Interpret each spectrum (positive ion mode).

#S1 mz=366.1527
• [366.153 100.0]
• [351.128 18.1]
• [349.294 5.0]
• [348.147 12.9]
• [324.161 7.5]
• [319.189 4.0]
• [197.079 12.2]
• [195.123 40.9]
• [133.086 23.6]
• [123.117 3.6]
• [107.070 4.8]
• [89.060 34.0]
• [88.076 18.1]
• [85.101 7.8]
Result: Ion formula probably C22H24NO2S+. This ion alone may not settle the call. Eluted at 326 s.

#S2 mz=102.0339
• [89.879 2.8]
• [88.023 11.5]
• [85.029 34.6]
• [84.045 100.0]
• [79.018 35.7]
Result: No confident match or formula. Eluted at 374 s.

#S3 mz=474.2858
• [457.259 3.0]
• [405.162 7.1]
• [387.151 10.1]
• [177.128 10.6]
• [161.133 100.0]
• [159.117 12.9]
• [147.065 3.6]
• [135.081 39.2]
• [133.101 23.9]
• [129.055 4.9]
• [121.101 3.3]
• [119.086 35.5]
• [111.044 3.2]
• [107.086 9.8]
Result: C27H40NO6+; most likely C27H36O6 as [M+NH4]+. No structure assigned. Eluted at 305 s.
Fragment ions: 107.086: C8H11+ | 119.086: C9H11+ | 129.055: C6H9O3+ | 133.101: C10H13+ | 135.081: C9H11O+ | 159.117: C12H15+ | 161.133: C12H17+ | 177.128: C12H17O+

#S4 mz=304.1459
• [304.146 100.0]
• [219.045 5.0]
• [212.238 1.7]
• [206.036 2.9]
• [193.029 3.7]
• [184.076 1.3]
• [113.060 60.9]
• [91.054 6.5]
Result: Fragments with one fitting formula: 91.054 C7H7+. Tentative formulas, best first: C17H23NO2P+ (86% of fragment height). Top candidate: [M+H]+ of C17H22NO2P. Eluted at 311 s.

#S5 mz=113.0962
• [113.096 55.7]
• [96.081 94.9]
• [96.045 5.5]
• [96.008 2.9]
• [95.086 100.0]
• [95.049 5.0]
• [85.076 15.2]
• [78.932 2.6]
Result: Ion formula probably C7H13O+. This spectrum alone may not be enough to confirm it. Eluted at 171 s.

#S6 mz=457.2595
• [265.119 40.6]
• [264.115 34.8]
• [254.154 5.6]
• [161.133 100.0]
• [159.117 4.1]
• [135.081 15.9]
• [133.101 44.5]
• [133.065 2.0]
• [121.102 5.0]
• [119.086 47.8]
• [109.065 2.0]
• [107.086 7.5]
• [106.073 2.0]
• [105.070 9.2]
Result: Ion formula probably C27H37O6+. This ion alone may not settle the call. Eluted at 306 s.
Fragment ions: 105.070: C8H9+ | 107.086: C8H11+ | 119.086: C9H11+ | 121.102: C9H13+ | 133.101: C10H13+ | 135.081: C9H11O+ | 159.117: C12H15+ | 161.133: C12H17+ | 264.115: C18H16O2+•

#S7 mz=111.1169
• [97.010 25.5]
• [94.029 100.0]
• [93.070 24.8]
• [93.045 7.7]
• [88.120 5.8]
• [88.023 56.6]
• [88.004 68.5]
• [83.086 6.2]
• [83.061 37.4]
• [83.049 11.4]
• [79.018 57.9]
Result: Ion formula probably C8H15+. Possibly formed in the source. Much of the strong signal is not assigned to this ion. Eluted at 192 s.

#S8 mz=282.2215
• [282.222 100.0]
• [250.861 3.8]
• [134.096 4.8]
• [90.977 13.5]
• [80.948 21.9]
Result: Ion formula probably C20H28N+. Eluted at 397 s.

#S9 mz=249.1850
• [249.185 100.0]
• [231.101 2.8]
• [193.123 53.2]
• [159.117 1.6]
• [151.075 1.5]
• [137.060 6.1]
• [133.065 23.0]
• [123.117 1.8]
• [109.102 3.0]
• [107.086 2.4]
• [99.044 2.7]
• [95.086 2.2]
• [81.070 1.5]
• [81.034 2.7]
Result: Tentatively 3',5'-Bis(tert-butyl)-4'-hydroxyacetophenone, CC(=O)c1cc(C(C)(C)C)c(O)c(C(C)(C)C)c1 (C16H24O2, [M+H]+). Eluted at 317 s.
Fragment ions: 81.034: C5H5O+ | 95.086: C7H11+ | 99.044: C5H7O2+ | 107.086: C8H11+ | 109.102: C8H13+ | 133.065: C9H9O+ | 137.060: C8H9O2+ | 193.123: C12H17O2+ loss of C4H8 | 249.185: precursor
Structure candidates for C16H24O2 [M+H]+, most likely first: 3',5'-Bis(tert-butyl)-4'-hydroxyacetophenone, CC(=O)c1cc(C(C)(C)C)c(O)c(C(C)(C)C)c1 0.57 | 2,5-bis(3-methylbutyl)cyclohexa-2,5-diene-1,4-dione, CC(C)CCC1=CC(=O)C(CCC(C)C)=CC1=O 0.05 | 1-(3,5-dibutyl-4-hydroxyphenyl)ethanone, CCCCc1cc(C(C)=O)cc(CCCC)c1O 0.03 | none of these 0.35

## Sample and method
Sample origin: Homo sapiens
Mass spectrometer: Q Exactive
Preparation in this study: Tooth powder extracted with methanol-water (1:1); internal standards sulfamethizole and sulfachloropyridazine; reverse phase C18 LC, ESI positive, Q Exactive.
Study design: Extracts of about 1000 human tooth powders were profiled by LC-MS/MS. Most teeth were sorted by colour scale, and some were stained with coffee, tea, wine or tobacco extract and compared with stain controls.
Extract: methanol-water (1:1)
Method: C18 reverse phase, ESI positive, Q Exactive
Clinical group: no disease reported
Material: tooth powder
Title: phase2 1000 teeth
Keywords: Teeth, Stains
Repository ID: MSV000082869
